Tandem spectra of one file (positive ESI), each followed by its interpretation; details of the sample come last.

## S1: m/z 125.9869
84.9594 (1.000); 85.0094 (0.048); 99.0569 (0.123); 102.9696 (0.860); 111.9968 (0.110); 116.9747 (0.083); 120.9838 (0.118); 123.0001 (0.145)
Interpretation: Probably not a sample metabolite as such: calcium adduct ion, CaC3H4NO2+. Confidence 0.65. Retention 1.0 min.

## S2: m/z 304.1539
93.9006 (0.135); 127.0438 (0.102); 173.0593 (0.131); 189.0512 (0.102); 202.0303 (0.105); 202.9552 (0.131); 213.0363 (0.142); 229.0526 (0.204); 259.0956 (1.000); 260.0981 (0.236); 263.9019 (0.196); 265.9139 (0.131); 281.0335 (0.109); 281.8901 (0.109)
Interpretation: Ion formula probably C17H22NO4+. This scan alone may not settle the call. Much of the strong signal is not assigned to this ion. Retention 1.0 min.

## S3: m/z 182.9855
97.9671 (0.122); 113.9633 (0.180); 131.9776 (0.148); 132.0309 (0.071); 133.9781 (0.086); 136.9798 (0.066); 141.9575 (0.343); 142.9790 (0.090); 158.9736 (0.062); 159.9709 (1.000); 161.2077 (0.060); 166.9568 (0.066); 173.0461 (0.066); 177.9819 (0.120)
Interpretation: Likely inorganic or metal-containing ion. Confidence 0.80. Retention 1.1 min.

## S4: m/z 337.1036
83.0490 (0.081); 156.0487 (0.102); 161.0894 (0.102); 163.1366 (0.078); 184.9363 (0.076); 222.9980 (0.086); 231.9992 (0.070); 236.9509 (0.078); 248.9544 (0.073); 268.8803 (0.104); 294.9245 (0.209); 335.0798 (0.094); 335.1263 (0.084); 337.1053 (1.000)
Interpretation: Ion formula probably C18H18NaO5+. This scan alone may not settle the call. Retention 1.1 min.

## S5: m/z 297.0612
95.0865 (0.083); 105.0330 (1.000) = C7H5O+; 111.0057 (0.086); 123.0463 (0.102); 144.0511 (0.079); 194.9485 (0.083); 210.9901 (0.073); 229.0538 (0.089); 231.0677 (0.092); 234.0502 (0.106); 281.0804 (0.096); 281.8587 (0.155); 295.0718 (0.116); 297.0631 (0.185) = precursor
Interpretation: Ion formula probably C13H13O8+. Confidence 0.58. Retention 1.1 min.
Ranked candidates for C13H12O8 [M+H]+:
  2-benzoyloxypropane-1,2,3-tricarboxylic acid, O=C(O)CC(CC(=O)O)(OC(=O)c1ccccc1)C(=O)O, p=0.04
  1-benzoyloxypropane-1,2,3-tricarboxylic acid, O=C(O)CC(C(=O)O)C(OC(=O)c1ccccc1)C(=O)O, p=0.04
  O=C1OC(C(O)(CO)OC(=O)c2ccccc2)C(O)=C1O, p=0.03
  not listed, p=0.89

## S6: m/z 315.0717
101.0207 (0.039); 105.0327 (1.000) = C7H5O+; 107.0374 (0.033); 119.0365 (0.030); 123.0435 (0.095) = C7H7O2+; 147.0312 (0.076); 149.0585 (0.096); 233.0299 (0.026); 251.0605 (0.037); 258.8904 (0.027); 275.1296 (0.028); 281.0668 (0.028); 297.0644 (0.152); 315.0698 (0.112) = precursor
Interpretation: Ion formula probably C14H11N4O5+. This scan alone may not settle the call. Confidence 0.75. Retention 1.2 min.

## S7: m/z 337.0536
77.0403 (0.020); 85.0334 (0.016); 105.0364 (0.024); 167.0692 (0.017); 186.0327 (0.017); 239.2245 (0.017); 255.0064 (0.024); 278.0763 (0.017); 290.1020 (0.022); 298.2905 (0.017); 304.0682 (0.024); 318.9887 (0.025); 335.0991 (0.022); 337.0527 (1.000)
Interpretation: Ion formula probably C13H14NaO9+. Another ion of the same compound would help confirm this. Retention 1.2 min.

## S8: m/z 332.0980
105.0331 (1.000) = C7H5O+; 106.0340 (0.110); 123.0429 (0.164) = C7H7O2+; 129.0194 (0.218); 141.0690 (0.125) = C11H9+; 147.0285 (0.336) = C5H7O5+; 149.0614 (0.177); 165.0253 (0.177); 193.0300 (0.113); 279.0588 (0.127) = C9H13NO9+•; 297.0644 (0.505); 309.0649 (0.125); 314.1529 (0.103); 329.1353 (0.135)
Interpretation: Ion C13H18NO9+, likely [M+NH4]+ of C13H14O9; structure open. This scan alone may not settle the call. Confidence 0.92. Retention 1.2 min.
Ranked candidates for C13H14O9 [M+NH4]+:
  2-benzoyloxy-3,4,5-trihydroxyhexanedioic acid, O=C(OC(C(=O)O)C(O)C(O)C(O)C(=O)O)c1ccccc1, p=0.45
  O=C(OC(C(O)C(=O)O)C(O)C(O)C(=O)O)c1ccccc1 (in silico), p=0.04
  not listed, p=0.51

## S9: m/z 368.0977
108.0816 (0.040); 132.0457 (0.071); 147.0473 (0.042); 160.0388 (0.065) = C9H6NO2+; 178.0486 (0.130) = C9H8NO3+; 179.0542 (0.064); 206.0453 (1.000) = C10H8NO4+; 207.0506 (0.182); 240.0511 (0.049) = C10H10NO6+; 276.1119 (0.041); 325.1742 (0.047); 340.9861 (0.052); 358.0646 (0.040); 368.0995 (0.094) = precursor
Interpretation: Ion C16H18NO9+, likely [M+H]+ of C16H17NO9; structure open. This scan alone may not settle the call. Confidence 0.89. Retention 1.2 min.
Ranked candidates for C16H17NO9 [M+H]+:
  Xanthurenate-8-O-glucoside, O=C(O)c1cc(O)c2cccc(OC3OC(CO)C(O)C(O)C3O)c2n1, p=0.16
  O=C(O)c1cc(OC2OC(CO)C(O)C(O)C2O)c2cccc(O)c2n1, p=0.03
  not listed, p=0.81

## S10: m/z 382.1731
81.0703 (0.083) = C6H9+; 147.0438 (0.148) = C9H7O2+; 184.0972 (0.095) = C9H14NO3+; 202.0831 (0.069); 202.1049 (0.143); 220.1180 (1.000); 221.1224 (0.187); 228.0175 (0.069); 231.0502 (0.081); 251.0859 (0.071); 252.0743 (0.113) = C11H12N2O5+•; 362.2516 (0.108); 380.0722 (0.076); 380.2615 (0.099)
Interpretation: Ion formula probably C16H24N5O6+. Confidence 0.69. Retention 1.3 min.
Ranked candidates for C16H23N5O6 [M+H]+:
  Zeatin-o-glucoside, CC(=CCNc1ncnc2nc[nH]c12)COC1OC(CO)C(O)C(O)C1O, p=0.34
  not listed, p=0.66

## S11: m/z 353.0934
85.0284 (0.646) = C4H5O2+; 97.0260 (0.335) = C3H3N3O+•; 105.0176 (1.000) = C3H5O4+; 105.0345 (0.370); 109.0307 (0.214) = C3H9O2S+; 127.0391 (0.296) = C6H7O3+; 145.0519 (0.549) = C9H7NO+•; 177.0529 (0.385) = C8H7N3O2+•; 191.0341 (0.218); 213.0338 (0.206) = C8H9N2O3S+; 217.0486 (0.949) = C12H9O4+; 231.0466 (0.218); 249.0614 (0.296) = C10H9N4O4+; 275.0509 (0.218)
Interpretation: Ion formula probably C14H17N4O5S+. Confidence 0.58. Retention 1.3 min.
Ranked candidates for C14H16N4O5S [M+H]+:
  Cc1c(C#N)c(N)n(C2OC(CO)C(O)C(O)C2O)c(=S)c1C#N, p=0.20
  not listed, p=0.80

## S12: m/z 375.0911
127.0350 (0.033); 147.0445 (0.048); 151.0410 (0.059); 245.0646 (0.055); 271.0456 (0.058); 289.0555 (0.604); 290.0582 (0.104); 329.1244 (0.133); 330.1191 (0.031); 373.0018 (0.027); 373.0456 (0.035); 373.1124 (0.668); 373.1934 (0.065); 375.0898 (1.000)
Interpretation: Ion formula probably C13H20NaO11+. This scan alone may not settle the call. Retention 1.3 min.

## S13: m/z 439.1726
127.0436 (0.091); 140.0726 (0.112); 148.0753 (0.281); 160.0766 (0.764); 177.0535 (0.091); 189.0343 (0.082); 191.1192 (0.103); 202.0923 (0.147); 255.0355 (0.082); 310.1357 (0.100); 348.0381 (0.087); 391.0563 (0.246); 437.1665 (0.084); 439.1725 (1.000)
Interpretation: The ion is C20H27N2O9+. This scan alone may not settle the call. Retention 1.3 min.

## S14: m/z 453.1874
127.0411 (0.158) = C9H5N+•; 148.0399 (0.100) = C8H6NO2+; 160.0734 (0.113); 177.0517 (0.153); 225.0706 (0.111); 229.0916 (0.087) = C7H17O8+; 257.0734 (0.087); 259.0953 (0.127) = C15H15O4+; 275.0250 (0.108) = C9H9NO9+•; 285.1039 (0.095); 299.0160 (0.100) = C10H7N2O9+; 363.1064 (0.087) = C18H19O8+ loss of C3H10N2O; 451.1561 (0.087); 453.1884 (1.000) = precursor
Interpretation: Ion C21H29N2O9+, likely [M+H]+ of C21H28N2O9; structure open. This scan alone may not settle the call. Confidence 0.88. Retention 1.3 min.
Ranked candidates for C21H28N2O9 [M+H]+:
  CN(C)CCc1c[nH]c2ccc(OC3OC(COC(=O)CC(=O)O)C(O)C(O)C3O)cc12 (in silico), p=0.10
  CN(C)CCc1c[nH]c2cccc(OC3OC(COC(=O)CC(=O)O)C(O)C(O)C3O)c12 (in silico), p=0.05
  not listed, p=0.85

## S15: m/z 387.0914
105.0312 (0.043); 117.0331 (0.038); 125.0602 (0.030); 145.0295 (0.145); 146.0342 (0.038); 157.0431 (0.032); 163.0382 (0.035); 177.0556 (1.000) = C10H9O3+; 178.0591 (0.142); 321.1367 (0.029); 321.2463 (0.029); 349.1471 (0.031); 363.0991 (0.047); 387.0882 (0.391) = precursor
Interpretation: Ion C16H19O11+, likely [M+H]+ of C16H18O11; structure open. This scan alone may not settle the call. Confidence 0.87. Retention 1.3 min.
Ranked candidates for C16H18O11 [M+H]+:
  O-Feruloylgalactaric acid, COc1cc(C=CC(=O)OC(C(=O)O)C(O)C(O)C(O)C(=O)O)ccc1O, p=0.23
  not listed, p=0.77

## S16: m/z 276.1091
83.0477 (0.172); 84.0807 (0.105) = C5H10N+; 86.0704 (0.082); 112.0741 (0.161); 131.0715 (0.090); 144.1028 (1.000) = C7H14NO2+; 148.0930 (0.159); 172.0948 (0.080); 177.0536 (0.243) = C10H9O3+ loss of CH9NO4; 190.1076 (0.123) = C8H16NO4+ loss of C3H2O3; 200.0952 (0.080); 216.9534 (0.097); 229.0907 (0.090); 276.1089 (0.288) = precursor
Interpretation: The ion is C11H18NO7+. This scan alone may not settle the call. Confidence 0.92. Retention 1.4 min.

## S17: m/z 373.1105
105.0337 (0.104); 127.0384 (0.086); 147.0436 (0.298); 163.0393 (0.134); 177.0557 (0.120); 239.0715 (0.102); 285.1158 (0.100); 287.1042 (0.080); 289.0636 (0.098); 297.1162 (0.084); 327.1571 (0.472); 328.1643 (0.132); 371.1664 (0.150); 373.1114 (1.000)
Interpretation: Ion formula probably C14H22NaO10+. This scan alone may not settle the call. Retention 1.4 min.

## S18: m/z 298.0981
84.0453 (0.024); 105.0328 (0.139) = C7H5O+; 119.0328 (0.060); 129.8781 (0.026); 136.0630 (1.000) = C7H8N2O+•; 137.0641 (0.033); 145.0406 (0.022); 148.0322 (0.018); 163.0462 (0.018); 181.0644 (0.037); 219.0401 (0.018); 221.0789 (0.028); 231.1026 (0.026); 298.0957 (0.348) = precursor
Interpretation: Likely 5'-methylthioadenosine, CSCC1OC(n2cnc3c(N)ncnc32)C(O)C1O (C11H15N5O3S, [M+H]+). Confidence 0.75. Retention 1.4 min.
Ranked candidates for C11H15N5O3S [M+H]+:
  5'-methylthioadenosine, CSCC1OC(n2cnc3c(N)ncnc32)C(O)C1O, p=0.75
  not listed, p=0.25

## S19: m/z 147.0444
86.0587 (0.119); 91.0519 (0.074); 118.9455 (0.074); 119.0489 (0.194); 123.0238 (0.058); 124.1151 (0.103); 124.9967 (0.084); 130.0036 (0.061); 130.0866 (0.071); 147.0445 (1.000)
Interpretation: The ion is C9H7O2+. Retention 1.4 min.

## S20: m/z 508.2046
177.0542 (0.228) = C10H9O3+; 178.0606 (0.090); 190.0648 (0.085) = C14H8N+; 191.0697 (0.220) = C11H11O3+; 215.0700 (0.106) = C13H11O3+; 233.0826 (0.087); 251.0922 (0.087) = C13H15O5+; 259.0992 (0.133) = C18H13NO+•; 281.0761 (0.261); 299.0894 (0.092); 311.1145 (1.000) = C18H17NO4+•; 312.1180 (0.213); 329.1226 (0.261) = C15H21O8+; 505.1778 (0.171)
Interpretation: Ion formula probably C21H34NO13+. This scan alone may not settle the call. Confidence 0.79. Retention 1.4 min.

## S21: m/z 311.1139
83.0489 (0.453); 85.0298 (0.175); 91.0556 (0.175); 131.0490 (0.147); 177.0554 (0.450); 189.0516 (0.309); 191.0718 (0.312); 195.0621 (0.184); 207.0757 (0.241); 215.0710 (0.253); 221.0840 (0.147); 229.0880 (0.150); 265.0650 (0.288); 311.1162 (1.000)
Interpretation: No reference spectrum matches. Formula: undetermined. Precursor loses C6H12O6 to 131.0490. Retention 1.4 min.

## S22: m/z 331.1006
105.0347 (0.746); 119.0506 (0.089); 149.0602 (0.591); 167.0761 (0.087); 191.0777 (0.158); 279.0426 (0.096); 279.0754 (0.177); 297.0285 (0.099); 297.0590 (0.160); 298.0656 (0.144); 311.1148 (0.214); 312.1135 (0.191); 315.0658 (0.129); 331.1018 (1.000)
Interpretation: Ion formula probably C12H20NaO9+. Another ion of the same compound would help confirm this. Retention 1.4 min.

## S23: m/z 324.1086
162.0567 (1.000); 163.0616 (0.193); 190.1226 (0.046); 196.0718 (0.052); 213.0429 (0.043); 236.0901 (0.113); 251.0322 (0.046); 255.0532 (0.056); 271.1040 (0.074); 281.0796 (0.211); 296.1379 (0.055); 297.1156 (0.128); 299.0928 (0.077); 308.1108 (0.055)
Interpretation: The ion is C15H18NO7+. This scan alone may not settle the call. Much of the strong signal is not assigned to this ion. Retention 1.4 min.

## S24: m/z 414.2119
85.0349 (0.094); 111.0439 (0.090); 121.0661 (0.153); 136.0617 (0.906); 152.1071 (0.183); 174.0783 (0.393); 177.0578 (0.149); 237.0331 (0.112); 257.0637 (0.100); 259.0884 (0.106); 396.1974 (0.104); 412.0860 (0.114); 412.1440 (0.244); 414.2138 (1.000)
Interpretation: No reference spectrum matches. Formula: undetermined. Fragments with one fitting formula: 152.1071 C9H14NO+. Retention 1.5 min.

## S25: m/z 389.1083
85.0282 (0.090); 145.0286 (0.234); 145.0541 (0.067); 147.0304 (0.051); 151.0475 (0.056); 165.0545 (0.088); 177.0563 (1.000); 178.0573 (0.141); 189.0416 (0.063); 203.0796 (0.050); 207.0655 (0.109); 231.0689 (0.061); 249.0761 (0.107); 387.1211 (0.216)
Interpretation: Ion formula probably C16H21O11+. Another ion of the same compound would help confirm this. Retention 1.5 min.

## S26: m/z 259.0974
161.0594 (0.036) = C10H9O2+ loss of C5H6O2; 189.0572 (0.035); 194.9779 (0.025); 201.0567 (0.059); 205.0495 (0.056) = C11H9O4+ loss of C4H6; 213.0575 (0.027); 217.0488 (0.080) = C12H9O4+ loss of C3H6; 227.0727 (0.124); 229.0492 (0.188) = C13H9O4+ loss of C2H6; 230.0512 (0.029); 243.0643 (0.038) = C14H11O4+ loss of CH4; 244.0714 (0.035) = C14H12O4+•; 252.9523 (0.037); 259.0972 (1.000) = precursor
Interpretation: Ion C15H15O4+, likely [M+H]+ of C15H14O4; structure open. This scan alone may not settle the call. Confidence 0.71. Retention 1.5 min.
Ranked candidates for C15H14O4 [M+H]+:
  5-Methoxyseselin, COc1cc2c(c3oc(=O)ccc13)C=CC(C)(C)O2, p=0.08
  Alloxanthoxyletin, COc1cc2oc(=O)ccc2c2c1C=CC(C)(C)O2, p=0.05
  not listed, p=0.87

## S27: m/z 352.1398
81.0369 (0.073); 105.0290 (0.057); 124.1221 (0.054); 127.0355 (0.108); 161.1027 (0.052); 179.0333 (0.051) = C9H7O4+; 190.0862 (0.589) = C11H12NO2+; 192.0661 (0.178) = C10H10NO3+; 271.1086 (0.112); 279.0364 (0.073); 301.0180 (0.059); 333.1142 (0.051); 334.0870 (0.064); 352.1404 (1.000) = precursor
Interpretation: Ion C17H22NO7+, likely [M+H]+ of C17H21NO7; structure open. This scan alone may not settle the call. Confidence 0.89. Retention 1.5 min.
Ranked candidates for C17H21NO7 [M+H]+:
  Cn1c(=O)cc(COC2OC(CO)C(O)C(O)C2O)c2ccccc21 (in silico), p=0.07
  Cn1c(COC2OC(CO)C(O)C(O)C2O)cc(=O)c2ccccc21 (in silico), p=0.06
  not listed, p=0.87

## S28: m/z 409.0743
88.0756 (0.024); 145.0282 (0.154) = C9H5O2+; 174.0646 (0.028); 177.0557 (0.406); 178.0580 (0.052); 193.1252 (0.034); 199.0362 (0.207) = C10H8NaO3+; 227.0497 (0.024); 233.0259 (0.197) = C6H10NaO8+; 234.0275 (0.037); 343.1157 (0.024); 391.0705 (0.041); 407.1242 (0.022); 409.0753 (1.000) = precursor
Interpretation: Ion C16H18NaO11+, likely [M+Na]+ of C16H18O11; structure open. This scan alone may not settle the call. Confidence 0.78. Retention 1.5 min.
Ranked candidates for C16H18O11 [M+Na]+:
  O-Feruloylgalactaric acid, COc1cc(C=CC(=O)OC(C(=O)O)C(O)C(O)C(O)C(=O)O)ccc1O, p=0.11
  not listed, p=0.89

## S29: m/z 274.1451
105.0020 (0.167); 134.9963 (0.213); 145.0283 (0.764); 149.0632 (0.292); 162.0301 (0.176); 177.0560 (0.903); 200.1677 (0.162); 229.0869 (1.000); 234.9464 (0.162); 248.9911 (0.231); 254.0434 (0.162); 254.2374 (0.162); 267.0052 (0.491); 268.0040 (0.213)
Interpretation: Ion C16H20NO3+, likely [M+H]+ of C16H19NO3; structure open. Retention 1.5 min.

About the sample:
Source: Citrus sinensis
Acquired on: maXis 4G
Preparation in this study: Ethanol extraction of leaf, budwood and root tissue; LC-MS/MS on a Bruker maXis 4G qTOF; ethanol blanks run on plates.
Sample metadata: strain: Hamlin scion; setting: orchard grove; extract: ethanol; material: Leaf; genotype: rootstock Swingle; disease rating: 1
Data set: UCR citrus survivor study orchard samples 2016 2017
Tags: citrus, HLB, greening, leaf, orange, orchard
